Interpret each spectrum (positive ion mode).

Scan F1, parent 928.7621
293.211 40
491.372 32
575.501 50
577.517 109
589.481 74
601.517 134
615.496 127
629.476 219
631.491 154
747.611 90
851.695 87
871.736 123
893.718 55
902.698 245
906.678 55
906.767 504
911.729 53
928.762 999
Ion formula probably C57H102NO8+. (p = 0.90). tR 531 s.
Fragment ions: m/z 293.211 C18H29O3+; m/z 491.372 C30H51O5+; m/z 575.501 C37H67O4+; m/z 577.517 C37H69O4+; m/z 589.481 C37H65O5+; m/z 601.517 C39H69O4+; m/z 615.496 C39H67O5+; m/z 629.476 C39H65O6+; m/z 631.491 C39H67O6+; m/z 747.611 C46H83O7+; m/z 851.695 C54H93NO6+•; m/z 871.736 C55H99O7+ (loss of C2H3NO); m/z 893.718 C57H97O7+ (loss of H2O + NH3); m/z 911.729 C57H99O8+ (loss of NH3); m/z 928.762 precursor

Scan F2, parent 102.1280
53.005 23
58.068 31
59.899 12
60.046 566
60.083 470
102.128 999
Ion formula probably C6H16N+. tR 531 s.

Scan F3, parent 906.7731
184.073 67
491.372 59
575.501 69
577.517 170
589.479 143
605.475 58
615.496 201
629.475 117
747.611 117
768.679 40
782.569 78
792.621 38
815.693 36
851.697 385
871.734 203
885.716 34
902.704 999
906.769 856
Composition C55H104NO8+; not identified further. A better scan would help confirm this. Much of the strong signal is not assigned to this ion. tR 530 s.

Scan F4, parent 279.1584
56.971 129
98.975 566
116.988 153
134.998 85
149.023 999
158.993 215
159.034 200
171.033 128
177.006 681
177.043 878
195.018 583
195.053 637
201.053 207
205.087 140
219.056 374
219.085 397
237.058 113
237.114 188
C16H23O4+; most likely C16H22O4 as [M+H]+. No structure assigned. Much of the strong signal is not assigned to this ion. tR 532 s.

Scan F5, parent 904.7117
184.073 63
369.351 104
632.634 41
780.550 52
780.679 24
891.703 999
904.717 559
A weak lead: PC O-46:6, C54H98NO7P, [M+H]+. A better scan would help confirm this. (p = 0.68). tR 533 s.
Fragment ions: m/z 184.073 C5H15NO4P+; m/z 369.351 C27H45+; m/z 632.634 C42H82NO2+; m/z 891.703 C53H98NO7P+•; m/z 904.717 precursor

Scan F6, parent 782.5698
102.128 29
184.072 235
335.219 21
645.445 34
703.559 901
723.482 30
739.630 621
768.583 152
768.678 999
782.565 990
Ion formula probably C44H81NO8P+. tR 529 s.

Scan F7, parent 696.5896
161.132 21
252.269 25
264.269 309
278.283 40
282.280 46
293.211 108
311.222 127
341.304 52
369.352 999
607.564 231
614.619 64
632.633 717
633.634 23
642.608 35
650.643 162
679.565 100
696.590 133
Ion formula probably C45H78NO4+. A better scan would help confirm this. (p = 0.79). tR 532 s.
Fragment ions: m/z 264.269 C18H34N+; m/z 282.280 C18H36NO+; m/z 293.211 C18H29O3+; m/z 311.222 C18H31O4+; m/z 341.304 C21H41O3+; m/z 369.352 C27H45+; m/z 607.564 C39H75O4+ (loss of C6H3N); m/z 679.565 C45H75O4+ (loss of NH3); m/z 696.590 precursor

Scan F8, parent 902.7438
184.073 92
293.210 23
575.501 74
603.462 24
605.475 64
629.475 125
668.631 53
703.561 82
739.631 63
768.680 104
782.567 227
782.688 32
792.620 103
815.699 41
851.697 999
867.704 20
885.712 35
Composition C55H100NO8+; not identified further. Class: Glycerolipids. A better scan would help confirm this. (p = 0.92). tR 530 s.
Fragment ions: m/z 575.501 C37H67O4+; m/z 605.475 C37H65O6+; m/z 629.475 C39H65O6+; m/z 668.631 C45H82NO2+; m/z 768.680 C50H90NO4+; m/z 851.697 C54H93NO6+•

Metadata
Species: Homo sapiens
Material: plasma
Data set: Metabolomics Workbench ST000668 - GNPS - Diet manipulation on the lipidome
